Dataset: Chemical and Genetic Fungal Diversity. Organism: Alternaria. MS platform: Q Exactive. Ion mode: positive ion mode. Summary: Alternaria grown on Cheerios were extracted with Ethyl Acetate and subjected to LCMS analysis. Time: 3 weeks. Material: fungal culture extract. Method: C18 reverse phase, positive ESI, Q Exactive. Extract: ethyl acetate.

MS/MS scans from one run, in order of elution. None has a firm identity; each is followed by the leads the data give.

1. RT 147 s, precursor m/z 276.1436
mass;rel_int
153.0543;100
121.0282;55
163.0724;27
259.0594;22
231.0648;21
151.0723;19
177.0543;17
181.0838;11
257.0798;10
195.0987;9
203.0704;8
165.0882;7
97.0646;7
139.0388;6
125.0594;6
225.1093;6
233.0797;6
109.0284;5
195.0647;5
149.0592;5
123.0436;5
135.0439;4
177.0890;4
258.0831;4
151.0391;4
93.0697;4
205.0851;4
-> Likely formula C12H18O6 ([M+NH4]+, ion C12H22NO6+). Some main peaks are unassigned, so the spectrum may be mixed.

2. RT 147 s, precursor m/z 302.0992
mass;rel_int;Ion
302.0992;100;precursor
165.0907;31;C10H13O2+ loss of C4H4NNaO3
271.0811;27;C13H14NNaO4+•
284.1487;23;
199.0362;22;C10H8NaO3+ loss of C4H9NO2
254.0786;21;C13H13NNaO3+ loss of CH4O2
102.0912;14;C5H12NO+
228.0754;11;C12H13NaO3+•
213.0520;10;C11H10NaO3+ loss of C3H7NO2
266.1385;9;
212.1277;8;
159.0414;7;C8H8NaO2+ loss of C6H9NO3
272.0873;6;
261.0748;5;C14H13O5+ loss of H4NNa
237.1118;5;C13H17O4+ loss of CNNaO
191.1066;5;C12H15O2+ loss of C2H2NNaO3
214.0841;5;C11H13NNaO2+ loss of C3H4O3
123.1165;5;C9H15+ loss of C5H2NNaO5
149.0956;4;C10H13O+ loss of C4H4NNaO4
177.0909;4;C11H13O2+ loss of C3H4NNaO3
226.0832;4;C12H13NNaO2+ loss of C2H4O3
175.1107;3;C12H15O+ loss of C2H2NNaO4
93.0697;3;C7H9+
193.1221;3;C12H17O2+ loss of C2NNaO3
161.0578;3;C8H10NaO2+ loss of C6H7NO3
242.0774;3;
151.0749;3;C9H11O2+ loss of C5H6NNaO3
137.0957;3;C9H13O+ loss of C5H4NNaO4
102.0546;3;C4H8NO2+
119.0855;3;C9H11+ loss of C5H6NNaO5
95.0491;3;C6H7O+
219.1006;3;C13H15O3+ loss of CH2NNaO2
147.0802;3;C10H11O+ loss of C4H6NNaO4
121.1011;3;
206.1171;3;C12H16NO2+ loss of C2HNaO3
243.0850;2;
-> Likely formula C14H17NO5 ([M+Na]+, ion C14H17NNaO5+). This scan alone may not settle the call.
Possible structures for C14H17NO5 [M+Na]+ (probability): C=C1C(O)C2(C(=O)N1OC)C(=CCC)C=CC(=O)C2O 0.19 | CCC=C1C=CC(=O)C(O)C12C(=O)N(OC)C1(C)OC21 0.07 | C=C1C2OC3(O)CC4OC3C2(C(=O)N1OC)C4C=CC 0.03 | something else 0.71

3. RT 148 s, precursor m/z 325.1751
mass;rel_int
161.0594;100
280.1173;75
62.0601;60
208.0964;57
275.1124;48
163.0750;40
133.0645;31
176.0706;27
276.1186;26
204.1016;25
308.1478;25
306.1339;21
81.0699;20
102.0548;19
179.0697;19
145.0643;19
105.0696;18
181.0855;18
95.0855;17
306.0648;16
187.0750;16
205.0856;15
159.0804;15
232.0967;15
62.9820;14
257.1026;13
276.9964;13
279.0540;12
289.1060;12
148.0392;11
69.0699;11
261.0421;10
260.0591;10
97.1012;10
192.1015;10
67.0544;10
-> Likely calcium adduct ion: CaC10H29N4O5+.

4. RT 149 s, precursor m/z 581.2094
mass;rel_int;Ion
302.0992;100;C14H17NNaO5+
271.0811;58;C12H15O7+
199.0363;49;C10H8NaO3+
254.0783;49;C13H13NNaO3+
228.0752;35;C12H13NaO3+•
213.0518;24;C11H10NaO3+
272.0883;22;C13H15NNaO4+
270.0730;7;C13H13NNaO4+
303.1026;5;
161.0568;5;C8H10NaO2+
-> Tentative composition C28H34N2NaO10+. This ion alone may not settle the call.

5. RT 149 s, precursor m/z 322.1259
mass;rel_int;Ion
273.0968;100;
201.0756;42;C9H13O5+ loss of C5H8NNaO
322.1255;30;precursor
274.1039;26;C13H17NNaO4+ loss of CH4O2
173.0445;22;C7H9O5+ loss of C7H12NNaO
304.1146;18;C14H19NNaO5+ loss of H2O
161.0592;18;C10H9O2+ loss of C4H12NNaO4
256.0937;17;
179.0702;14;C10H11O3+ loss of C4H10NNaO3
208.0965;12;C11H14NO3+ loss of C3H7NaO3
303.0796;11;
202.0858;11;C12H12NO2+ loss of C2H9NaO4
220.0962;11;C12H14NO3+ loss of C2H7NaO3
248.0917;11;C13H14NO4+ loss of CH7NaO2
272.0872;10;
189.0907;10;C12H13O2+ loss of C2H8NNaO4
205.0864;9;C12H13O3+ loss of C2H8NNaO3
178.0857;8;C10H12NO2+ loss of C4H9NaO4
305.1003;8;
159.0801;8;C11H11O+ loss of C3H10NNaO5
147.0802;8;C10H11O+ loss of C4H10NNaO5
249.0977;7;
255.0858;7;C12H15O6+ loss of C2H6NNa
133.0644;7;C9H9O+ loss of C5H12NNaO5
203.0698;6;C12H11O3+ loss of C2H10NNaO3
187.0751;6;C12H11O2+ loss of C2H10NNaO4
151.0750;6;C9H11O2+ loss of C5H10NNaO4
151.0389;6;C8H7O3+ loss of C6H14NNaO3
211.0966;5;C11H15O4+ loss of C3H6NNaO2
105.0698;5;C8H9+
257.0808;5;
163.0746;5;C10H11O2+ loss of C4H10NNaO4
176.0702;5;C10H10NO2+ loss of C4H11NaO4
177.0542;5;C10H9O3+ loss of C4H12NNaO3
175.0740;5;
274.9979;5;
-> Tentative composition C14H21NNaO6+. This scan alone may not settle the call.

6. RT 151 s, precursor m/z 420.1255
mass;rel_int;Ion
420.1249;100;precursor
402.1151;48;C18H21NNaO8+ loss of H2O
249.1068;32;
253.0706;26;C12H13O6+ loss of C6H10NNaO3
372.1049;23;C17H19NNaO7+ loss of CH4O2
254.0782;16;C13H13NNaO3+ loss of C5H10O6
320.0213;11;
210.0867;11;
211.0711;11;
302.1002;11;C14H17NNaO5+ loss of C4H6O4
311.0891;10;C16H16NaO5+ loss of C2H7NO4
177.0544;10;C10H9O3+
224.0672;10;C12H11NNaO2+ loss of C6H12O7
141.0155;10;C4H6NaO4+
211.0901;10;
299.0518;9;C14H12NaO6+ loss of C4H11NO3
210.0644;9;C12H11NaO2+•
199.0368;9;C10H8NaO3+
205.0814;9;
302.0089;8;
328.0909;8;C16H17NaO6+•
224.0321;8;C11H7NNaO3+ loss of C7H16O6
228.0777;8;
70.0202;7;
178.0580;7;
403.1170;7;
218.0806;6;C12H12NO3+
371.0971;6;
161.0554;6;
123.0549;6;
237.1065;6;
246.0752;5;C13H12NO4+ loss of C5H11NaO5
55.9345;5;
250.1098;5;
219.0846;5;
293.1326;4;
-> Likely formula C18H23NO9 ([M+Na]+, ion C18H23NNaO9+). This ion alone may not settle the call.

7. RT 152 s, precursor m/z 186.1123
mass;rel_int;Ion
57.0701;100;C4H9+ loss of C5H7NO3
102.0912;94;C5H12NO+ loss of C4H4O2
102.0548;85;C4H8NO2+ loss of C5H8O
85.0283;49;C4H5O2+ loss of C5H11NO
159.0801;49;
81.0698;35;C6H9+ loss of C3H7NO3
141.0696;34;
131.0853;28;
121.1010;27;
169.0643;21;
123.0802;15;C8H11O+ loss of CH5NO2
117.0697;15;
167.1066;14;
145.0645;13;
158.0964;13;
93.0697;12;C7H9+ loss of C2H7NO3
123.1166;11;
85.0647;11;C5H9O+ loss of C4H7NO2
79.0540;10;C6H7+ loss of C3H9NO3
95.0854;9;C7H11+ loss of C2H5NO3
67.0543;9;C5H7+ loss of C4H9NO3
125.0595;9;C7H9O2+ loss of C2H7NO
91.0541;9;C7H7+ loss of C2H9NO3
149.0959;8;
56.9650;7;
70.0652;7;C4H8N+ loss of C5H8O3
123.0201;7;
144.0563;6;
131.0489;6;
107.0854;6;C8H11+ loss of CH5NO3
144.0806;6;
115.0539;6;C9H7+ loss of H9NO3
151.0750;5;C9H11O2+ loss of H2O + NH3
97.0648;5;C6H9O+ loss of C3H7NO2
140.0796;5;
141.0906;5;C8H13O2+ loss of CH3NO
-> Likely formula C9H15NO3 ([M+H]+, ion C9H16NO3+).
Possible structures for C9H15NO3 [M+H]+ (probability): CC(=O)CC(=O)NC(=O)CC(C)C (in silico) 0.07 | 2-methyl-N-(3-oxobutanoyl)butanamide, CCC(C)C(=O)NC(=O)CC(C)=O 0.06 | N-(3-oxobutanoyl)pentanamide, CCCCC(=O)NC(=O)CC(C)=O 0.04 | something else 0.83

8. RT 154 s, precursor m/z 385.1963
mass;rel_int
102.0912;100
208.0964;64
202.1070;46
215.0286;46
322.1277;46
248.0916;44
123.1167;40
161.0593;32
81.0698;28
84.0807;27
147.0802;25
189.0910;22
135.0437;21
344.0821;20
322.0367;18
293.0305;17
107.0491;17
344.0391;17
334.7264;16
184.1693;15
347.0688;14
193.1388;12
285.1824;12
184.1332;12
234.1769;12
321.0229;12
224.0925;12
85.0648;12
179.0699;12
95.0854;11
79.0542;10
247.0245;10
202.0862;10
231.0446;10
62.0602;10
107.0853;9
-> By mass alone: 123.1167 C9H15+, 107.0853 C8H11+, 107.0491 C7H7O+, 102.0912 C5H12NO+, 95.0854 C7H11+, 85.0648 C5H9O+, 84.0807 C5H10N+, 81.0698 C6H9+, 79.0542 C6H7+, 62.0602 C2H8NO+. Possible markers: 84.0807 (lysine or pipecolate immonium). Tentative formulas, best first: C18H29N2O7+ 0.22.

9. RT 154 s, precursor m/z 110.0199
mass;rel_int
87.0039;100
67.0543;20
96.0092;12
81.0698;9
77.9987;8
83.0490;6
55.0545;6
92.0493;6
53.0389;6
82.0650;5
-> Not annotated.

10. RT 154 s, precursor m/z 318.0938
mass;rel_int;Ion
318.0938;100;precursor
272.0801;46;
146.0210;22;C6H5NNaO2+ loss of C8H12O4
176.0316;15;C7H7NNaO3+ loss of C7H10O3
102.0912;14;C5H12NO+
290.0904;13;
287.0756;10;C13H14NNaO5+•
199.0363;10;C10H8NaO3+ loss of C4H9NO3
201.0150;10;C9H6NaO4+ loss of C5H11NO2
282.1335;9;
216.0383;8;C10H9NaO4+•
258.0372;8;C11H9NNaO5+ loss of C3H8O
103.0945;7;
151.0732;7;C7H12NaO2+ loss of C7H5NO4
139.0727;7;C6H12NaO2+ loss of C8H5NO4
288.0842;6;C13H15NNaO5+ loss of CH2O
161.0205;6;C7H6NaO3+ loss of C7H11NO3
179.0695;5;C10H11O3+ loss of C4H6NNaO3
295.0957;4;
81.0699;4;C6H9+
124.1199;4;
215.0304;4;C10H8NaO4+ loss of C4H9NO2
249.0043;4;
164.0445;4;
95.0490;4;C6H7O+
116.1064;3;C6H14NO+
163.0741;3;
123.1167;3;C9H15+ loss of C5H2NNaO6
254.0677;2;
217.1263;2;
240.0264;2;
147.0287;2;C5H7O5+ loss of C9H10NNaO
143.0694;2;C7H11O3+ loss of C7H6NNaO3
145.1010;2;C11H13+ loss of C3H4NNaO6
200.0693;2;
99.0439;2;C5H7O2+
-> Tentative composition C14H17NNaO6+. This scan alone may not settle the call.

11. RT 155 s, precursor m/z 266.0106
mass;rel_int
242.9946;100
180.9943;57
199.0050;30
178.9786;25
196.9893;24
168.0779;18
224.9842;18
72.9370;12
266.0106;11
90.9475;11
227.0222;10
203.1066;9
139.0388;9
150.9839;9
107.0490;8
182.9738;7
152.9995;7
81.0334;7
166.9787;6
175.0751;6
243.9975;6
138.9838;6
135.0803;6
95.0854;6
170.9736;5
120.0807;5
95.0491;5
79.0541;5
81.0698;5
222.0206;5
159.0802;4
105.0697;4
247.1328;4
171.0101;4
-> Likely iron adduct ion: FeC10H12NO4+.

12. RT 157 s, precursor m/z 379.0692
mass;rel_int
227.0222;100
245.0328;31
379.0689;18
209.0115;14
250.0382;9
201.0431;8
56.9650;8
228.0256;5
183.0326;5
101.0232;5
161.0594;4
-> Reads as metal adduct ion.

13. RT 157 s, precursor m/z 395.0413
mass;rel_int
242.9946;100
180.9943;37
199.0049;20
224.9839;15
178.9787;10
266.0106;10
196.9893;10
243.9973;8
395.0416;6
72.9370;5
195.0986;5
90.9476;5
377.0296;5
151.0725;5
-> Likely iron adduct ion: FeC16H19O8+.

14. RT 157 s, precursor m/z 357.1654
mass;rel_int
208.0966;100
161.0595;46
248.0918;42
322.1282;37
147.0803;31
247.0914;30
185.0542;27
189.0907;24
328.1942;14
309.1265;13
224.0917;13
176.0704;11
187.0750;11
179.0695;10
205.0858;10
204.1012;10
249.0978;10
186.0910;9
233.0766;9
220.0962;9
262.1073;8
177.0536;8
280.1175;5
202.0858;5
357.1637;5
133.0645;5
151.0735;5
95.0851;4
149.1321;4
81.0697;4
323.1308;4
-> Likely calcium adduct ion: CaC10H29N4O7+.

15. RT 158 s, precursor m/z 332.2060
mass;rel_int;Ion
116.1070;100;
149.0594;98;C9H9O2+ loss of C7H21NO4
151.0729;70;
117.1106;50;
165.0883;48;
179.0698;44;C10H11O3+ loss of C6H19NO3
153.0880;44;
109.1010;35;C8H13+
269.0102;34;
81.0698;33;C6H9+
95.0855;33;C7H11+
123.1167;32;C9H15+
123.0440;28;C7H7O2+
313.2170;27;
113.0596;26;C6H9O2+
291.0638;26;
181.0841;25;
286.0578;25;
57.0700;23;C4H9+
124.1202;22;
121.1011;22;
227.0223;21;
95.0490;20;C6H7O+
135.1170;20;C10H15+ loss of C6H15NO6
315.0842;18;
102.0916;18;
268.0460;12;
191.1799;12;C14H23+ loss of C2H7NO6
292.0252;12;
161.0592;12;C10H9O2+ loss of C6H21NO4
163.0734;12;
135.0805;11;C9H11O+ loss of C7H19NO5
141.0546;11;C7H9O3+ loss of C9H21NO3
67.0543;10;C5H7+
139.0730;10;
141.0884;10;
-> Tentative composition C16H30NO6+.
